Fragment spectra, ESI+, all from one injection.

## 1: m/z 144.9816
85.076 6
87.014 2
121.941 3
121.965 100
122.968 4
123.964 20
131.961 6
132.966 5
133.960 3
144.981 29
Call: Likely inorganic or metal-containing ion. Retention time: 9.4 min.

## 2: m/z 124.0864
82.065 4 C5H8N+ (CH2N2 lost)
83.059 4 C4H7N2+ (C2H3N lost)
124.087 100 C6H10N3+ (precursor)
Call: Ion formula probably C6H10N3+. This scan alone may not settle the call. Retention time: 9.4 min.

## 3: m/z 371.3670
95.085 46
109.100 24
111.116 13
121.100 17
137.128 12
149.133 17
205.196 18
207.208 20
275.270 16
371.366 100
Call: Ion formula C27H47+; adduct and structure open. Retention time: 9.5 min.

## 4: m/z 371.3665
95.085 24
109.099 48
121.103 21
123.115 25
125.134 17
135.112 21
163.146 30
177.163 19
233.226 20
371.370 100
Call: Low-mass fragments fit 135.112 C5H15N2O2+, 95.085 C7H11+. No formula scored well. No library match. Retention time: 9.5 min.

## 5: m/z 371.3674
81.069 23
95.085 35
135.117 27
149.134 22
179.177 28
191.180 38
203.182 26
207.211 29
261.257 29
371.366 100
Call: Ion formula probably C27H47+. Retention time: 9.5 min.

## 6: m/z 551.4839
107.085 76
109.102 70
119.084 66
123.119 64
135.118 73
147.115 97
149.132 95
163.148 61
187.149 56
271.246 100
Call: Low-mass fragments fit 163.148 C12H19+, 149.132 C11H17+, 107.085 C8H11+. No formula scored well. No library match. Retention time: 9.6 min.

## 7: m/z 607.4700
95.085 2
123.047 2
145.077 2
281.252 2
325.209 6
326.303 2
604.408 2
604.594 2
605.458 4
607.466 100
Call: Low-mass fragments fit 95.085 C7H11+. No formula scored well. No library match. Retention time: 9.6 min.

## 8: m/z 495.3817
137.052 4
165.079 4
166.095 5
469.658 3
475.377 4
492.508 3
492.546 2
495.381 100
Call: Ion formula probably C31H52NaO3+. This ion alone may not settle the call. Retention time: 9.7 min.

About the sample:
Species: Homo sapiens
MS platform: maXis
Extract: methanol-water (1:1)
Method: reverse phase C18, ESI positive, maXis II
Clinical group: healthy
Material: feces
Title: twin study
Repository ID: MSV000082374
